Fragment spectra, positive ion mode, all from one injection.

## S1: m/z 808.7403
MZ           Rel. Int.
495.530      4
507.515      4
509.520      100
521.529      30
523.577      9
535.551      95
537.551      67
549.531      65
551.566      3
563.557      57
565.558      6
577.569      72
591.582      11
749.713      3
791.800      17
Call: The ion is C50H98NO6+. This scan alone may not settle the call. Eluted at 27.5 min.

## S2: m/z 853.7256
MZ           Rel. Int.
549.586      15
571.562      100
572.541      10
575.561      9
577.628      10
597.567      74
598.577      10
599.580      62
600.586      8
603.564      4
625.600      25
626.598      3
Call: The ion is C53H98NaO6+. This scan alone may not settle the call. Eluted at 27.8 min.

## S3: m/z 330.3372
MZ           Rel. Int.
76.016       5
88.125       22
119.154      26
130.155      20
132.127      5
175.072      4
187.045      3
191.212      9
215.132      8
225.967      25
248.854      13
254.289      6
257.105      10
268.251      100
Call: Best ion formula, uncertain: C20H44NO2+. Some main peaks are unassigned, so the spectrum may be mixed. Eluted at 27.6 min.

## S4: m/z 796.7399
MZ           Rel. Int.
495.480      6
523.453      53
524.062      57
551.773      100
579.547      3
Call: Best ion formula, uncertain: C49H98NO6+. Some main peaks are unassigned, so the spectrum may be mixed. Eluted at 27.8 min.

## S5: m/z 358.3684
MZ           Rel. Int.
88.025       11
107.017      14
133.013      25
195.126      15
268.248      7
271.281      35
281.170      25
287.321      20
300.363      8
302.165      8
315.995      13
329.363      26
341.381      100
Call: Best ion formula, uncertain: C22H48NO2+. Eluted at 27.7 min.

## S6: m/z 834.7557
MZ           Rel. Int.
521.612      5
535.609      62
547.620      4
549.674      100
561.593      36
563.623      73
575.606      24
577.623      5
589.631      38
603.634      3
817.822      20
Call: Best ion formula, uncertain: C52H100NO6+. Eluted at 27.5 min.

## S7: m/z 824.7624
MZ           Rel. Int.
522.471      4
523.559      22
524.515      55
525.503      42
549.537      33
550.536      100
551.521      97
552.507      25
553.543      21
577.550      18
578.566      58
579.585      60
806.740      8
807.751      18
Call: Best ion formula, uncertain: C51H100NO6+. The selected precursor is its M+2 isotope peak. Eluted at 27.8 min.

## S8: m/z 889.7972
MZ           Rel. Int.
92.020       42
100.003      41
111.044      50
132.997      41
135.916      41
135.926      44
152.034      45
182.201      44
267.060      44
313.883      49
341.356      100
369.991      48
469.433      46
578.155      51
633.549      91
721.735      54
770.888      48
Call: Best ion formula, uncertain: C55H105N2O6+. This ion alone may not settle the call. Eluted at 27.8 min.

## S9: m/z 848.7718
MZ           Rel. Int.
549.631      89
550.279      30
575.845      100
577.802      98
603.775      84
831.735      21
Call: Best ion formula, uncertain: C53H102NO6+. This scan alone may not settle the call. Some main peaks are unassigned, so the spectrum may be mixed. Eluted at 27.7 min.

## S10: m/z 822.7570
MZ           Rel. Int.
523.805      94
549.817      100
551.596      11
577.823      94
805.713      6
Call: Best ion formula, uncertain: C51H100NO6+. This scan alone may not settle the call. Some main peaks are unassigned, so the spectrum may be mixed. Eluted at 27.8 min.

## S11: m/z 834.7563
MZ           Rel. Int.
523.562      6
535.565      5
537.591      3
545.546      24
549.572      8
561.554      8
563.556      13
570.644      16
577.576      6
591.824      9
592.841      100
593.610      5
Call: Best ion formula, uncertain: C52H100NO6+. This scan alone may not settle the call. Some main peaks are unassigned, so the spectrum may be mixed. Eluted at 27.7 min.

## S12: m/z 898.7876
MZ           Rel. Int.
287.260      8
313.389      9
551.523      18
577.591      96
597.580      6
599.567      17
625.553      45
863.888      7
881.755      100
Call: Best ion formula, uncertain: C57H104NO6+. Eluted at 27.7 min.

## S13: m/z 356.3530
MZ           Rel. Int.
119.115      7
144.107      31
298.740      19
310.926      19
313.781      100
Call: The ion is C22H46NO2+. Some main peaks are unassigned, so the spectrum may be mixed. Eluted at 27.7 min.

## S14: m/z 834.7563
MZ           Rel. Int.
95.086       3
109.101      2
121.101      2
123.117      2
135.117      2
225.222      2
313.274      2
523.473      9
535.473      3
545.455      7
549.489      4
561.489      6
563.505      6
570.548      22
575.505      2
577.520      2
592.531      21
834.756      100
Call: Best ion formula, uncertain: C52H100NO6+. Class: Glycerolipids. This scan alone may not settle the call. Eluted at 27.7 min.

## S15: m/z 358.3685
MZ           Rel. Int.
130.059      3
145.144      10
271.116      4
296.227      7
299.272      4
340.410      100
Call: Best ion formula, uncertain: C22H48NO2+. Eluted at 27.5 min.

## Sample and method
Source: Homo sapiens
Mass spectrometer: LTQ Orbitrap Velos
Study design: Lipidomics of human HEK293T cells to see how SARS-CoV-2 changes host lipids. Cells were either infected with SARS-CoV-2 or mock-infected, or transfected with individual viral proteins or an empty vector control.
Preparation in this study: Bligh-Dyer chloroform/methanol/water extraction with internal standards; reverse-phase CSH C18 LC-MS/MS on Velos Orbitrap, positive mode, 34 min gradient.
This injection: strain: HEK293T; material: cells; treatment: viral protein NSP4 plasmid; time: 48 h
Title: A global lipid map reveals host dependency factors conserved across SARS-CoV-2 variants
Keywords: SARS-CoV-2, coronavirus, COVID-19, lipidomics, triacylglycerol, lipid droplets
